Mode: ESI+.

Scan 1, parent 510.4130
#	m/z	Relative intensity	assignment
1	99.0441	100	C5H7O2+
2	211.1330	90	C12H19O3+
3	89.0599	87
4	193.1223	84	C12H17O2+
5	95.0856	59	C7H11+
6	133.0862	57
7	133.1013	54
8	81.0701	50	C6H9+
9	175.1121	48	C12H15O+
10	57.0705	48	C4H9+
Result: Tentative composition C30H56NO5+. This ion alone may not settle the call. Retention 6.1 min.

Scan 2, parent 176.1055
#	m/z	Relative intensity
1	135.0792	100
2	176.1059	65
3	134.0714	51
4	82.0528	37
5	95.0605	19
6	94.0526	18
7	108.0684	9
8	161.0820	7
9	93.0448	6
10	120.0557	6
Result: No formula scored well. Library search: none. Retention 6.1 min.

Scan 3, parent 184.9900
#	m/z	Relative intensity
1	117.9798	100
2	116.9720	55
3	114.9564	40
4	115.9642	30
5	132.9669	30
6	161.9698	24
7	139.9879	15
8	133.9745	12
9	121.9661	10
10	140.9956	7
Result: Reads as inorganic or metal-containing ion. Retention 6.1 min.

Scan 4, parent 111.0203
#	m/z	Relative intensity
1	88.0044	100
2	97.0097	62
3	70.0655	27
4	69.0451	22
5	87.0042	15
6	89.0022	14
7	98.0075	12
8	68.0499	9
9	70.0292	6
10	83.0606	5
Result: No formula scored well. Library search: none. Retention 6.1 min.

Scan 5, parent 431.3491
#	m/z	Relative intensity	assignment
1	431.3525	100	precursor
2	413.3396	48	C28H45O2+ (H2O lost)
3	81.0701	22	C6H9+
4	95.0857	21	C7H11+
5	57.0704	21	C4H9+
6	71.0859	19	C5H11+
7	69.0703	19	C5H9+
8	97.1014	15	C7H13+
9	119.0855	15	C9H11+
10	109.1013	14	C8H13+
Result: C28H47O3+; most likely C28H46O3 as [M+H]+. No structure assigned. Retention 6.0 min.

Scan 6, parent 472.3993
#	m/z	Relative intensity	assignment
1	95.0492	100	C6H7O+
2	111.0805	47	C7H11O+
3	153.0912	45	C9H13O2+
4	113.0598	10	C6H9O2+
5	135.0805	8	C9H11O+
6	93.0698	7	C7H9+
7	95.0856	6	C7H11+
8	81.0701	5	C6H9+
9	109.1012	4
10	83.0495	4
Result: Tentative composition C27H54NO5+. This scan alone may not settle the call. Retention 6.1 min.

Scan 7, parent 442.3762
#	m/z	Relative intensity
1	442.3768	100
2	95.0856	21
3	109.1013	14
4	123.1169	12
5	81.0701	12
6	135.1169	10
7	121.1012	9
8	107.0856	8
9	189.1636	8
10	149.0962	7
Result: Tentative composition C30H49O2+. What was isolated is the M+1 isotope of that ion. Retention 6.1 min.

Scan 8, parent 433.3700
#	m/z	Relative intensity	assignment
1	415.3569	100	C28H47O2+ (H2O lost)
2	121.0648	41	C8H9O+
3	95.0856	32	C7H11+
4	71.0859	28	C5H11+
5	433.3720	26	precursor
6	57.0704	25	C4H9+
7	81.0701	24	C6H9+
8	69.0703	21	C5H9+
9	109.1013	20	C8H13+
10	97.1013	19	C7H13+
Result: Tentative composition C28H49O3+. This ion alone may not settle the call. Retention 6.0 min.

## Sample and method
Source: Homo sapiens
Acquired on: Q Exactive
Study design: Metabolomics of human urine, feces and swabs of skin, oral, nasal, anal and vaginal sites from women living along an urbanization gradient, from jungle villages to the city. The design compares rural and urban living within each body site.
Method: C18 positive ESI, Q Exactive
Extract: ethanol-water (9:1)
Material: vagina
Clinical group: healthy
Title: Amerindians UrbanizationGradient
